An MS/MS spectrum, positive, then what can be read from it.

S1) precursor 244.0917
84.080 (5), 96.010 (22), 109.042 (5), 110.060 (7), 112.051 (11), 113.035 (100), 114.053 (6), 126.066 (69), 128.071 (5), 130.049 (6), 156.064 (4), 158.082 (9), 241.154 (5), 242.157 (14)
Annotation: Small ions: 126.066 C5H8N3O+, 113.035 C4H5N2O2+. It comes off at 19 s.

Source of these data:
Source given for the study: food metagenome
Acquired on: maXis
Study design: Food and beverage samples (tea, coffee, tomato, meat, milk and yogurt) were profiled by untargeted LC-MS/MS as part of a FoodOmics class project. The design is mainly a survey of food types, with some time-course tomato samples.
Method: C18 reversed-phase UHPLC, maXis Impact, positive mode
Material: Pu'er tea
Extract: ethanol
Data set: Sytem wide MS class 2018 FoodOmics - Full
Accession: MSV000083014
